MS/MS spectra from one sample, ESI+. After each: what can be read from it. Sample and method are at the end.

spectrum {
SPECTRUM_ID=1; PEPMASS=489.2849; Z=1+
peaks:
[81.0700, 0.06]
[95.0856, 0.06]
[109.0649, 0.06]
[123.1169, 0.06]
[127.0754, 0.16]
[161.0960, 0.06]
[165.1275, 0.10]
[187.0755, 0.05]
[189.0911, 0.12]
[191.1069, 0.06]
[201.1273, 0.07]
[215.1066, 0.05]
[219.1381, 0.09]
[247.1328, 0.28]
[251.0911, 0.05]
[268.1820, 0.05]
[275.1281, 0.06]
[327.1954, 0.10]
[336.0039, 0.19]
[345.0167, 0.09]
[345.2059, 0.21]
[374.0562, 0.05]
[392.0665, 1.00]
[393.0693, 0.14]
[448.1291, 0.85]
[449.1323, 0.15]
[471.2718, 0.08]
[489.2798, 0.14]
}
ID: Composition C28H41O7+; not identified further. This scan alone may not settle the call. Much of the strong signal is not assigned to this ion. RT = 5.2 min

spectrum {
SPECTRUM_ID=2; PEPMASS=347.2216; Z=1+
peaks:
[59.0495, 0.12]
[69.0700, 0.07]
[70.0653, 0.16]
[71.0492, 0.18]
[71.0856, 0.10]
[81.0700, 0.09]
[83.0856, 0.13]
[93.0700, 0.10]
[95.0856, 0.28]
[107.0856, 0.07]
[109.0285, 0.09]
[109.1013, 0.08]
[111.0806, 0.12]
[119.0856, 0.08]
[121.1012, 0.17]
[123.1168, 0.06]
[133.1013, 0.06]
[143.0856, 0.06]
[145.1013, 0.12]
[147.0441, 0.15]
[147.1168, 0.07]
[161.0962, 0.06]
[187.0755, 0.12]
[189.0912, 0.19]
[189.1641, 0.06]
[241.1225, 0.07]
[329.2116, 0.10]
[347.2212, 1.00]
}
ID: Neutral losses: H2O to 329.2116. Low-mass fragments fit 145.1013 C11H13+, 121.1012 C9H13+, 111.0806 C7H11O+, 95.0856 C7H11+, 83.0856 C6H11+, 71.0492 C4H7O+, 70.0653 C4H8N+, 59.0495 C3H7O+. No formula scored well. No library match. RT = 5.0 min

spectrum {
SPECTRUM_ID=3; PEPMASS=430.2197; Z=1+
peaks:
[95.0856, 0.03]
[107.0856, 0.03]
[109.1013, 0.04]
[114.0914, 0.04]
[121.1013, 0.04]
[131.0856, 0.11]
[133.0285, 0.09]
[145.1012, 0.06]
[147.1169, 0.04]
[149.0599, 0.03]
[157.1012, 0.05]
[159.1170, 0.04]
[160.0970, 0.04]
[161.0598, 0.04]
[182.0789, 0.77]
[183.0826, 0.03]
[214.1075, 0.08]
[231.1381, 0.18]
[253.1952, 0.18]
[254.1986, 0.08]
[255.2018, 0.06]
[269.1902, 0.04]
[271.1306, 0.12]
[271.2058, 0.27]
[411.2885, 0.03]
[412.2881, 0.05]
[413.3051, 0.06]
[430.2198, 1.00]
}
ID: Tentatively Berkedrimane B, CC(=O)NC(C(=O)OC1CCC(C)(C)C2CC=C3C(=O)OCC3(O)C12C)C(C)C or a related isomer (C22H33NO6, [M+Na]+). (p = 0.54). RT = 5.0 min.
Chance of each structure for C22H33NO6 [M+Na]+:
  Berkedrimane B, CC(=O)NC(C(=O)OC1CCC(C)(C)C2CC=C3C(=O)OCC3(O)C12C)C(C)C 0.19
  Minioluteumide E, CC(=O)NC(C(=O)OC1CC2C(C)(C)CCC(O)C2(C)C2=C1C(=O)OC2)C(C)C 0.04
  Minioluteumide D, CC(=O)NC(C(=O)OC1CCC(C)(C)C2CC(O)C3=C(COC3=O)C12C)C(C)C 0.03
  none of these 0.74

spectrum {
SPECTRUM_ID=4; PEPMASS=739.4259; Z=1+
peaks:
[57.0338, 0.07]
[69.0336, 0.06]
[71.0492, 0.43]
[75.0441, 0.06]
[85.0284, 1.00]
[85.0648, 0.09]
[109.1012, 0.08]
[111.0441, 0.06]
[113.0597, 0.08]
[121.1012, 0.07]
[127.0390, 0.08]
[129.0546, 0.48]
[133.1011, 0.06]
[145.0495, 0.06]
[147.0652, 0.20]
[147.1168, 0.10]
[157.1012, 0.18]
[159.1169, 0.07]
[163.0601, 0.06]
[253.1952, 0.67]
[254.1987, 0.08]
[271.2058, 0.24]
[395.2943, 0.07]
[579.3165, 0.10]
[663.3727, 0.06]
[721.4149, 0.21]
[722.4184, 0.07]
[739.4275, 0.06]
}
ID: Neutral losses: H2O to 721.4149. Tentatively CC1OC(OC2C(OC3CCC4(C)C(=CCC5C4CCC4(C)C5CC5OC6(CCC(CO)CO6)C(C)C54)C3)OC(CO)C(O)C2O)C(O)C(O)C1O or a related isomer (C39H62O13, [M+H]+). Likely class: Steroids and steroid derivatives. (p = 0.52). RT = 5.2 min

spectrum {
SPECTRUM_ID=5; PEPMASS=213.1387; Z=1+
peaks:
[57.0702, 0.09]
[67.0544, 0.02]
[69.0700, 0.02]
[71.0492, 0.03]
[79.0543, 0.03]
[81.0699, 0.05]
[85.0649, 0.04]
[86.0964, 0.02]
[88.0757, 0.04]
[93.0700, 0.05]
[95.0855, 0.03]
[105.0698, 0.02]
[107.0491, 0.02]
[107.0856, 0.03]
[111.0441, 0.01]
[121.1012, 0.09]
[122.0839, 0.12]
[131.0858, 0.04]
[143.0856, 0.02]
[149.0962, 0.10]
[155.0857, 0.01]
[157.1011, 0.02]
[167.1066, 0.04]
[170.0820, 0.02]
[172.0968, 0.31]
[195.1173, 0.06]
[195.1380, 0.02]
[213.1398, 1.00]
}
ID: Likely formula C14H16N2 ([M+H]+, ion C14H17N2+). RT = 5.1 min

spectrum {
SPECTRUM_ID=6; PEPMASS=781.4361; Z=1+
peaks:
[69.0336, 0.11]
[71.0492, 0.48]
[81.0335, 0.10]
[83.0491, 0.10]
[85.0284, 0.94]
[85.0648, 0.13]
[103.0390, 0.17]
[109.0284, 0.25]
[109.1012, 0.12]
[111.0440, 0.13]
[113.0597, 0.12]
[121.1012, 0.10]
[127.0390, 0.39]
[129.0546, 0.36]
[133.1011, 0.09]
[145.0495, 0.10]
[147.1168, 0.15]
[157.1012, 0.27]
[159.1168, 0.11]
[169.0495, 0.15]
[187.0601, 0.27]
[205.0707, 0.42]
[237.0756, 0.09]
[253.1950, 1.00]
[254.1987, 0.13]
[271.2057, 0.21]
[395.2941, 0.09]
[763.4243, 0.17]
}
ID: Neutral losses: H2O to 763.4243. Likely formula C41H64O14 ([M+H]+, ion C41H65O14+). Likely class: Steroids and steroid derivatives. (p = 0.81). RT = 5.1 min

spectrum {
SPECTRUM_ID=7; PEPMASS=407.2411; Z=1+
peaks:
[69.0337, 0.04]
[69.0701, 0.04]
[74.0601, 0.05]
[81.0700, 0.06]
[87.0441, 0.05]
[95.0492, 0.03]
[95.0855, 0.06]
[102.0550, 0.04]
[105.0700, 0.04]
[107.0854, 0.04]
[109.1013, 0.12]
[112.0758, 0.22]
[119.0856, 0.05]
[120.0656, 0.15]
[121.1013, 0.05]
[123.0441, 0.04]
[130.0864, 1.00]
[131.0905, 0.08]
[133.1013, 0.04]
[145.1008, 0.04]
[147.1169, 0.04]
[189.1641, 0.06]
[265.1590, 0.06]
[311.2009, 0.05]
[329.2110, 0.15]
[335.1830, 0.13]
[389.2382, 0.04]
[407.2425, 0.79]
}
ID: Best ion formula, uncertain: C23H35O6+. This scan alone may not settle the call. RT = 5.1 min

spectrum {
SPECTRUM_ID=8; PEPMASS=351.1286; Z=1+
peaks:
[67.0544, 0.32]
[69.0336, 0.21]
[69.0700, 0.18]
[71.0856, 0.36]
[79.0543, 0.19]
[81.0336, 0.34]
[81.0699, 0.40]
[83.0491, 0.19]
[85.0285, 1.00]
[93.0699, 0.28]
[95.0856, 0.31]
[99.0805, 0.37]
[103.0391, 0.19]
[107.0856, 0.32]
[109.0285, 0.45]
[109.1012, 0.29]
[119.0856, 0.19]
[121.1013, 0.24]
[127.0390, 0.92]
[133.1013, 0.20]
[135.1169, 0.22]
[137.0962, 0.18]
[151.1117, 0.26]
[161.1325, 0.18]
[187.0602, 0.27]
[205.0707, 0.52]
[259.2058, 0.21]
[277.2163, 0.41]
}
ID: Neutral losses: C6H10O4 to 205.0707. Best ion formula, uncertain: C14H23O10+. (p = 0.63). RT = 5.2 min

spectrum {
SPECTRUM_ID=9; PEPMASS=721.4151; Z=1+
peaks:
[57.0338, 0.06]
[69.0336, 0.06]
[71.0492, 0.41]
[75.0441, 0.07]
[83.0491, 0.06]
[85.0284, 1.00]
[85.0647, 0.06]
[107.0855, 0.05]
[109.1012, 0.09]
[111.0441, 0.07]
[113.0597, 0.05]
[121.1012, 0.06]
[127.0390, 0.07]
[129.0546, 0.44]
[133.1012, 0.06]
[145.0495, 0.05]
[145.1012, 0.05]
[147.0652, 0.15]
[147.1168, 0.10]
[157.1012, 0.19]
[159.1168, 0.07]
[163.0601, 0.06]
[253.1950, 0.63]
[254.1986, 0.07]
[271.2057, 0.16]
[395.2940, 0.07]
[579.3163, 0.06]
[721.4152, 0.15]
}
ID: Best ion formula, uncertain: C39H61O12+. Likely class: Steroids and steroid derivatives. (p = 0.81). RT = 5.1 min

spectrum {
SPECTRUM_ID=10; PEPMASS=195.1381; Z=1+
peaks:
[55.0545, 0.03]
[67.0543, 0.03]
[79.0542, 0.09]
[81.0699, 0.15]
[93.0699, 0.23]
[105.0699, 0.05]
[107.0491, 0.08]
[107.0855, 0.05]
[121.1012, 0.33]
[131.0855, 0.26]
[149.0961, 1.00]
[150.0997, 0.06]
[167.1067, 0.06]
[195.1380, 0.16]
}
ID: Neutral losses: C2H6O to 149.0961. Likely formula C12H18O2 ([M+H]+, ion C12H19O2+). (p = 0.85). RT = 5.0 min

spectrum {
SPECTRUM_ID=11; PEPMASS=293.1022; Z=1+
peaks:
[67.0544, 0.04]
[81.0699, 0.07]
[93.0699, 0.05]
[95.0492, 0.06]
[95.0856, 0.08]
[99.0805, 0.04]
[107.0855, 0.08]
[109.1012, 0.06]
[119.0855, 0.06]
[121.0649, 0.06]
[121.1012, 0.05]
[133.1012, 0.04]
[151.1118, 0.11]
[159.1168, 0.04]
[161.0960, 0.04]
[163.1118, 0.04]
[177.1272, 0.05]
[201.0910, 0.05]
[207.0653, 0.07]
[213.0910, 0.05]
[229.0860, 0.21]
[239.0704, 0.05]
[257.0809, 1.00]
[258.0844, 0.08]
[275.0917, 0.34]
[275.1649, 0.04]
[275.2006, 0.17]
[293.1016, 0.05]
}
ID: Neutral losses: H2O to 275.0917, 2 H2O to 257.0809, CH2O2 + H2O to 229.0860. [M+H]+ of C15H16O6; probably Altenuene, COc1cc(O)c2c(c1)C1=CC(O)C(O)CC1(C)OC2=O or a near isomer. (p = 0.70). RT = 5.0 min.
Chance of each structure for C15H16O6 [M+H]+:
  Altenuene, COc1cc(O)c2c(c1)C1=CC(O)C(O)CC1(C)OC2=O 0.48
  none of these 0.52

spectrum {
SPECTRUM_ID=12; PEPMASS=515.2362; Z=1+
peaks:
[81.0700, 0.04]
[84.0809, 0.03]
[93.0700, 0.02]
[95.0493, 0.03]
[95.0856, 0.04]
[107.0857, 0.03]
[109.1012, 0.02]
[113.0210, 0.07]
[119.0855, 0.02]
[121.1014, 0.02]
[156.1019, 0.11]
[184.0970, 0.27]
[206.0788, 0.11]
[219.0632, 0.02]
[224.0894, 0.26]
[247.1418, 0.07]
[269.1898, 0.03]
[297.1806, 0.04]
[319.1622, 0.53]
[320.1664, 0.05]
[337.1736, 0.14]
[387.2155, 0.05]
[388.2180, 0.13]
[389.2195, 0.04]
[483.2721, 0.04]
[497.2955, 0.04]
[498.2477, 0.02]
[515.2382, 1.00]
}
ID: Low-mass fragments fit 156.1019 C8H14NO2+, 107.0857 C8H11+, 95.0856 C7H11+, 95.0493 C6H7O+, 81.0700 C6H9+. No formula scored well. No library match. RT = 5.1 min

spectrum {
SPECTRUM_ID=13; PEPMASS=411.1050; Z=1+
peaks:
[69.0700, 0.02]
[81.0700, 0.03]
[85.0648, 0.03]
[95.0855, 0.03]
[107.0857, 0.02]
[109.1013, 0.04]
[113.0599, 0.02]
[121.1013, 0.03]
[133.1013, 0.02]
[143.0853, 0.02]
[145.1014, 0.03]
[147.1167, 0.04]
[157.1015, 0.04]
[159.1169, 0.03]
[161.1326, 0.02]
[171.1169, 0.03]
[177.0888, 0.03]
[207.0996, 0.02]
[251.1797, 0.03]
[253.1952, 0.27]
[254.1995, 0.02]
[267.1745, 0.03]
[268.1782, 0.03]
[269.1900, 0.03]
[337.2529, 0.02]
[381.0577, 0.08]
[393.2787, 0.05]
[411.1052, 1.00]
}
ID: Likely formula C20H20O8 ([M+Na]+, ion C20H20NaO8+). RT = 5.2 min

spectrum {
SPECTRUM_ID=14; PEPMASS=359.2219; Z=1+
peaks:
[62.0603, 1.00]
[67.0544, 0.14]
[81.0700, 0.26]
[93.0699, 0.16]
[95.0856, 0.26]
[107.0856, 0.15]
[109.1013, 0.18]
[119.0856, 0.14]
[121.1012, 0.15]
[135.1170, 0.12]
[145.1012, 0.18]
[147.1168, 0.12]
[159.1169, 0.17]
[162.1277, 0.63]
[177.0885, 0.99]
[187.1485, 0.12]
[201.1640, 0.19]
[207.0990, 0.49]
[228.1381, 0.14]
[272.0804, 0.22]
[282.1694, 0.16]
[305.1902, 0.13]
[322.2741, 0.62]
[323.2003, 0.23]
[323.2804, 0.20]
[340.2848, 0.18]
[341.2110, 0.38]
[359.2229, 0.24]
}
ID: Neutral losses: H2O to 341.2110, 2 H2O to 323.2003, 3 H2O to 305.1902. Composition C22H31O4+; not identified further. This scan alone may not settle the call. Much of the strong signal is not assigned to this ion. RT = 5.0 min

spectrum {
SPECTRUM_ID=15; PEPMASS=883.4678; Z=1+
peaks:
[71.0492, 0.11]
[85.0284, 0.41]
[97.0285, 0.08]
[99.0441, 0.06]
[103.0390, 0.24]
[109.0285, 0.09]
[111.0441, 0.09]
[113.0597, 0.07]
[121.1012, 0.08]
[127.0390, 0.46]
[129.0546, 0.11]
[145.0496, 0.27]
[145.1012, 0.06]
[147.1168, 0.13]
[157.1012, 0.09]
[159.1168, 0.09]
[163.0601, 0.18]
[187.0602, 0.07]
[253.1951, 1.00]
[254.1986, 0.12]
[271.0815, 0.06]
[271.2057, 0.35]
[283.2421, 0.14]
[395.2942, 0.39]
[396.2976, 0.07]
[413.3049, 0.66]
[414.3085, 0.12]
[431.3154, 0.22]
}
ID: Best ion formula, uncertain: C45H71O17+. (p = 0.60). RT = 5.2 min

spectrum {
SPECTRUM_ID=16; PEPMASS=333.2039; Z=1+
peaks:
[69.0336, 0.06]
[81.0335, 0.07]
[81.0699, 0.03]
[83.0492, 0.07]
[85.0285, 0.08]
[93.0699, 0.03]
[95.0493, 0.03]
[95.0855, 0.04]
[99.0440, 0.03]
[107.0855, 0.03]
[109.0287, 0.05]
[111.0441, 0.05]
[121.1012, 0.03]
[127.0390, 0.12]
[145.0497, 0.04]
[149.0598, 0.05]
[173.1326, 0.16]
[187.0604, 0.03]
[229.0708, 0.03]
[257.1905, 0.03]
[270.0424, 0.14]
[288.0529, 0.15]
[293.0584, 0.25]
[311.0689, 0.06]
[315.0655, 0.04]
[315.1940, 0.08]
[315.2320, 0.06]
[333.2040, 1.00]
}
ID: Neutral losses: H2O to 315.1940. Low-mass fragments fit 145.0497 C6H9O4+, 127.0390 C6H7O3+, 111.0441 C6H7O2+, 109.0287 C6H5O2+, 85.0285 C4H5O2+, 83.0492 C5H7O+, 81.0335 C5H5O+, 69.0336 C4H5O+. No formula scored well. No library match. RT = 5.1 min

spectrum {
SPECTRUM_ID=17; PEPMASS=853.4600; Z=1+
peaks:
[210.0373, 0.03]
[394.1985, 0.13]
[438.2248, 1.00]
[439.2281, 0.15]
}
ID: Best ion formula, uncertain: C48H66N2NaO10+. Another ion of the same compound would help confirm this. (p = 0.81). RT = 5.1 min

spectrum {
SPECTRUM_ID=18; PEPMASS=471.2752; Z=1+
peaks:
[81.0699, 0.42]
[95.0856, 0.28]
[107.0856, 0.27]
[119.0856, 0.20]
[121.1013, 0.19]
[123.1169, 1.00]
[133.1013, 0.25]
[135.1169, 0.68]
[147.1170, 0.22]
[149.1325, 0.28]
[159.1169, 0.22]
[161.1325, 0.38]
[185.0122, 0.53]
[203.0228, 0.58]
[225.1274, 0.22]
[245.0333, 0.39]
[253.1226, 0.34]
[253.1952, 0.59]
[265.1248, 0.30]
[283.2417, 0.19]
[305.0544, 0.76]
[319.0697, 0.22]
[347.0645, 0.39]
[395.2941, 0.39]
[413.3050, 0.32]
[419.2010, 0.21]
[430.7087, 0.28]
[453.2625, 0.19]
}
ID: Low-mass fragments fit 161.1325 C12H17+, 149.1325 C11H17+, 135.1169 C10H15+, 133.1013 C10H13+, 123.1169 C9H15+, 107.0856 C8H11+, 95.0856 C7H11+, 81.0699 C6H9+. No formula scored well. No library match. RT = 5.2 min

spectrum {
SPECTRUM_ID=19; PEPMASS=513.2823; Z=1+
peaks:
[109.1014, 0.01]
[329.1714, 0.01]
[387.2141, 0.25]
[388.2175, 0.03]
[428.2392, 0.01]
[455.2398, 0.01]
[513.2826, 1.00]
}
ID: Likely formula C28H42O7 ([M+Na]+, ion C28H42NaO7+). (p = 0.78). RT = 5.0 min

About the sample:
Sample origin: Alternaria
MS platform: Q Exactive
Material: fungal culture extract
Extract: ethyl acetate
Method: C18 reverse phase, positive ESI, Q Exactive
Time: 3 weeks
Study: Chemical and Genetic Fungal Diversity
